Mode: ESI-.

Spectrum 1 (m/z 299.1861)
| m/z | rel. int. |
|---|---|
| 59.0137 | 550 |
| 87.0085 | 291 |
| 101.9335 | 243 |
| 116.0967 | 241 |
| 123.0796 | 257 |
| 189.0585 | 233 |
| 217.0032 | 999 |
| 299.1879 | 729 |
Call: Best ion formula, uncertain: C16H27O5-. This scan alone may not settle the call. The spectrum may be mixed. Retention 2.8 min. Collision energy 30.

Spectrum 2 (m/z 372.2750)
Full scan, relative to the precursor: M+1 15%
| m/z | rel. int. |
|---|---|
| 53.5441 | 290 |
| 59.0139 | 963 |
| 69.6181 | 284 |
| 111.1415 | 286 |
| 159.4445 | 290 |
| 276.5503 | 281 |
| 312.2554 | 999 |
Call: The ion is C20H38NO5-. Retention 2.8 min. Collision energy 30.

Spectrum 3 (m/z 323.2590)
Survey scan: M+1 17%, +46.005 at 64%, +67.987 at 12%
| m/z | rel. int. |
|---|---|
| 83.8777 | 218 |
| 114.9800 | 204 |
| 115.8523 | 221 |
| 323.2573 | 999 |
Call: Best ion formula, uncertain: C20H35O3-. This scan alone may not settle the call. Retention 2.8 min. Collision energy 30.

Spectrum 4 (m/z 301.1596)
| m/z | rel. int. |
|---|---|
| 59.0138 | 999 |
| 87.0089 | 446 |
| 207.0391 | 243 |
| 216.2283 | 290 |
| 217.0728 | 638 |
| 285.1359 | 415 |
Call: Unknown. The spectrum may be mixed. Retention 2.8 min. Collision energy 30.

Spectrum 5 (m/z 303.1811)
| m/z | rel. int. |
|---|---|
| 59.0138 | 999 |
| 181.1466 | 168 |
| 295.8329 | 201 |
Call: Best ion formula, uncertain: C15H27O6-. Estimated probability 0.86. The spectrum may be mixed. Retention 2.8 min. Collision energy 30.
Peaks: m/z 59.0138 C2H3O2-

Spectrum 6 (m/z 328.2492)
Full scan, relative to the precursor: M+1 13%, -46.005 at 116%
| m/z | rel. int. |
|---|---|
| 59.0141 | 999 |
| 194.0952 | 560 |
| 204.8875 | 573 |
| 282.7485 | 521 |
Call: Best ion formula, uncertain: C18H34NO4-. Much of the strong signal is not assigned to this ion. Retention 2.8 min. Collision energy 30.

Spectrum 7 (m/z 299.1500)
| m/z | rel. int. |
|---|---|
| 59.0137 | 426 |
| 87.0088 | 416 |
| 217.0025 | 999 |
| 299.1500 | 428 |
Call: Best ion formula, uncertain: C15H23O6-. This ion alone may not settle the call. The spectrum may be mixed. Retention 2.8 min. Collision energy 30.

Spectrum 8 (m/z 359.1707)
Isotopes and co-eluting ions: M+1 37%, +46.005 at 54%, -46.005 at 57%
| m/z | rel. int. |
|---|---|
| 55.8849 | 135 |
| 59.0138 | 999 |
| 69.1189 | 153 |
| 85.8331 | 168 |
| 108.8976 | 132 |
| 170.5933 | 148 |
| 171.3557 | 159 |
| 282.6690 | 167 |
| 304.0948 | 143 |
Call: The ion is C17H27O8-. Much of the strong signal is not assigned to this ion. Retention 2.8 min. Collision energy 30.

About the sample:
Mass spectrometer: Thermo Orbitrap ID-X Tribrid
Study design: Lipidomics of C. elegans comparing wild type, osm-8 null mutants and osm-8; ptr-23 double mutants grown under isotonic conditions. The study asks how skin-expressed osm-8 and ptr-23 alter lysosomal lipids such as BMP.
Sample metadata: method: negative mode lipidomics, C18; run type: pooled QC; material: Worms; chromatography: Reversed phase; Thermo Accucore Vanquish C18+ UHPLC (100 x 2.1mm, 1.5um)
Dataset: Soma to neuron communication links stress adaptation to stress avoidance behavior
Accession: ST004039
